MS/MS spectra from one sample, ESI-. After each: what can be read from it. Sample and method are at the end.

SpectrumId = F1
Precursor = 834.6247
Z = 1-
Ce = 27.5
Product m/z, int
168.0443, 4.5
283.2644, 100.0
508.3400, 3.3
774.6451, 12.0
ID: Likely the lipid PC 36:0 (C44H88NO8P, [M+HCOO]-). (p = 0.74). Retention 902 s.
Annotated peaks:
283.2644: C18H35O2-
168.0443: C4H11NO4P-

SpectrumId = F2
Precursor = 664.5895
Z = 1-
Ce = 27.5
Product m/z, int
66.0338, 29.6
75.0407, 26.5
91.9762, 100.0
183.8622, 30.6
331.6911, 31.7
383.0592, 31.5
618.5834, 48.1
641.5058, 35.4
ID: Ion formula probably C41H78NO5-. (p = 0.80). Retention 902 s.
Annotated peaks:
618.5834: C40H76NO3-
66.0338: C4H4N-

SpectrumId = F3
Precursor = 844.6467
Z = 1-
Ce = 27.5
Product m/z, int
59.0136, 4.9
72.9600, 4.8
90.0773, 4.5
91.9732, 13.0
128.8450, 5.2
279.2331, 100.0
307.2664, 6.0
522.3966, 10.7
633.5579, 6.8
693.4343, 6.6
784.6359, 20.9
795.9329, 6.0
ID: Tentatively the lipid PC O-38:2 (C46H90NO7P, [M+HCOO]-). (p = 0.69). Retention 902 s.
Annotated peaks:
522.3966: C27H57NO6P-
307.2664: C20H35O2-
279.2331: C18H31O2-
59.0136: C2H3O2-

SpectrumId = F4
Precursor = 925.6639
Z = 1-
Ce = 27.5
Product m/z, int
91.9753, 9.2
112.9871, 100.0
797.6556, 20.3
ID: Ion formula probably C49H95N2NaO10P-. Another ion of the same compound would help confirm this. (p = 0.52). Retention 906 s.

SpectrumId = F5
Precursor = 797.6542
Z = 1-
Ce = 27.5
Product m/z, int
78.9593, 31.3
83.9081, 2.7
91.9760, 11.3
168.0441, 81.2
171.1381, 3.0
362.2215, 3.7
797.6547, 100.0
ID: Likely the lipid SM 41:2;O2 (C46H91N2O6P, [M-H]-). (p = 0.85). Retention 906 s.
Annotated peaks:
797.6547: C46H90N2O6P- (precursor)
168.0441: C4H11NO4P-
78.9593: O3P-

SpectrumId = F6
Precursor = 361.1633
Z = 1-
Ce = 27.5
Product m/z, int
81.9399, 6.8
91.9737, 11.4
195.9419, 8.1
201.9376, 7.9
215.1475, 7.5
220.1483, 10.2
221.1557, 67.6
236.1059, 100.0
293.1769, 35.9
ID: Likely formula C17H26O4 ([M-H+HCOONa]-, ion C18H26NaO6-). Another ion of the same compound would help confirm this. (p = 0.83). Retention 906 s.
Annotated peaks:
293.1769: C17H25O4-
221.1557: C14H21O2-

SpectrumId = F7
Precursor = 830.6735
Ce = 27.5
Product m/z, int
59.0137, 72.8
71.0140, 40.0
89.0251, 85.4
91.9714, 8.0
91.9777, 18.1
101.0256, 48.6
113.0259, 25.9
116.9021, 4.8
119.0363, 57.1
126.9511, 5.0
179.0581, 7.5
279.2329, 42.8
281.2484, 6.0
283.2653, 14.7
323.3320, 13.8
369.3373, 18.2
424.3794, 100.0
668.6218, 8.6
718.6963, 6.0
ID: Likely the lipid HexCer 41:0;O4 (C47H93NO10, [M-H]-). (p = 0.74). Retention 909 s.
Annotated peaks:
668.6218: C41H82NO5-
424.3794: C26H50NO3-
369.3373: C23H45O3-
323.3320: C22H43O-
283.2653: C18H35O2-
281.2484: C18H33O2-
279.2329: C18H31O2-
179.0581: C6H11O6-
119.0363: C4H7O4-
113.0259: C5H5O3-
101.0256: C4H5O3-
89.0251: C3H5O3-
71.0140: C3H3O2-
59.0137: C2H3O2-

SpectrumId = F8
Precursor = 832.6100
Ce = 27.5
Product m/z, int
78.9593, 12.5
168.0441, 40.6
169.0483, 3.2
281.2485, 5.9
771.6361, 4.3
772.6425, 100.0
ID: Ion formula probably C45H87NO10P-. Some main peaks are unassigned, so the spectrum may be mixed. The spectrum may be mixed. Retention 910 s.

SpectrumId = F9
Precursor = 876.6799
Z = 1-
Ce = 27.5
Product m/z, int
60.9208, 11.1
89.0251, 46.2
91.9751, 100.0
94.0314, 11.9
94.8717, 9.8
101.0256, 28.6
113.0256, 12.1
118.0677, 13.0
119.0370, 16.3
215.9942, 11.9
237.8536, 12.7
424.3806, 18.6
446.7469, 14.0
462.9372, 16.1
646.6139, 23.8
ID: Ion formula probably C48H94NO12-. (p = 0.72). Retention 913 s.
Annotated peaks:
646.6139: C42H80NO3-
424.3806: C26H50NO3-
118.0677: C8H8N-
113.0256: C5H5O3-
101.0256: C4H5O3-
94.0314: C5H4NO-
89.0251: C3H5O3-

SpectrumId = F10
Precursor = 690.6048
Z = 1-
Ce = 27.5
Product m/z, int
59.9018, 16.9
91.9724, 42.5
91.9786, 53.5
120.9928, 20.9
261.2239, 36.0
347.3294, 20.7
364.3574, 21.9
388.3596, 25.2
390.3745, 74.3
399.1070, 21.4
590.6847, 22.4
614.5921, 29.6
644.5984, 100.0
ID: Ion formula probably C43H80NO5-. (p = 0.83). Retention 916 s.
Annotated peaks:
644.5984: C42H78NO3-
614.5921: C41H76NO2-
390.3745: C26H48NO-
388.3596: C26H46NO-
364.3574: C24H46NO-
261.2239: C18H29O-

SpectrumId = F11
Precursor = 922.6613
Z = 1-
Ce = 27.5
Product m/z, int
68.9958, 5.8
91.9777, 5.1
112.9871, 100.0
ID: Likely the lipid HexCer 42:2;O2 (C48H91NO8, [M+CF3COO]-). Another ion of the same compound would help confirm this. (p = 0.87). Retention 916 s.
Annotated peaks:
68.9958: CF3-

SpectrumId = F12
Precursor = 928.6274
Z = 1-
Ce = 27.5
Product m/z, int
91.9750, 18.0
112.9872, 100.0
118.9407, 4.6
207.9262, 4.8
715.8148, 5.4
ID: Ion formula probably C48H92NNaO12P-. Another ion of the same compound would help confirm this. (p = 0.63). Retention 916 s.
Annotated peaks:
207.9262: CNNaO8P-

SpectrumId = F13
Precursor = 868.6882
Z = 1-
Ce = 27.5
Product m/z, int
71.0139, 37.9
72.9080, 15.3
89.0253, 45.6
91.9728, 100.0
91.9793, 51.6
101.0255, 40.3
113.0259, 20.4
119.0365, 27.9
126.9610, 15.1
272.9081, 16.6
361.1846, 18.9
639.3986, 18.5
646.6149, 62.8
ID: Composition C50H94NO10-; not identified further. Another ion of the same compound would help confirm this. Retention 917 s.

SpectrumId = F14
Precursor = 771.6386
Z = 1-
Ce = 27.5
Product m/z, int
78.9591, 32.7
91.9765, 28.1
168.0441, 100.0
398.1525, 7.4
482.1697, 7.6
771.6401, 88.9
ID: Likely formula C44H89N2O6P ([M-H]-, ion C44H88N2O6P-). (p = 0.83). Retention 920 s.
Annotated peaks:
771.6401: C44H88N2O6P- (precursor)
168.0441: C4H11NO4P-
78.9591: O3P-

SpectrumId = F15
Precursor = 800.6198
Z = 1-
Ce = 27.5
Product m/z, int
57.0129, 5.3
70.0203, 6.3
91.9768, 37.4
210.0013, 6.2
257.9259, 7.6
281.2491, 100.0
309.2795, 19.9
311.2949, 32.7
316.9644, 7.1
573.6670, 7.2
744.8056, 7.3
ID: Likely formula C45H88NO8P ([M-H]-, ion C45H87NO8P-). Class: Glycerophospholipids. (p = 0.89). Retention 920 s.
Possible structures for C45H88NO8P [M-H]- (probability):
CCCCCCCCC=CCCCCCCCC(=O)OCC(COP(=O)(O)OCCN(C)C)OC(=O)CCCCCCCCCCCCCCCCCCC 0.08
CCCCCCCCC=CCCCCCCCC(=O)OC(COC(=O)CCCCCCCCCCCCCCCCCCC)COP(=O)(O)OCCN(C)C 0.08
other 0.84
Annotated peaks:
311.2949: C20H39O2-
309.2795: C20H37O2-
281.2491: C18H33O2-

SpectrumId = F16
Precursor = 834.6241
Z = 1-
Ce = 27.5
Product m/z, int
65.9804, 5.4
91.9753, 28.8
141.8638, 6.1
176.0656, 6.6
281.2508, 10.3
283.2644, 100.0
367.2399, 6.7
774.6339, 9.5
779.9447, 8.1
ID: Tentatively the lipid PC 36:0 (C44H88NO8P, [M+HCOO]-). This scan alone may not settle the call. (p = 0.69). Retention 923 s.
Annotated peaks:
367.2399: C21H36O3P-
283.2644: C18H35O2-
281.2508: C18H33O2-

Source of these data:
Organism or sample type: Mus musculus
Acquired on: Thermo Q Exactive Orbitrap
Medium: linoleic acid-enriched diet
Material: blood plasma
Treatment: vehicle
Run details: chromatography: Reversed phase; Thermo Acclaim C30 (150 x 2.1mm,3um); sample source: Plasma; diet: LA
Study: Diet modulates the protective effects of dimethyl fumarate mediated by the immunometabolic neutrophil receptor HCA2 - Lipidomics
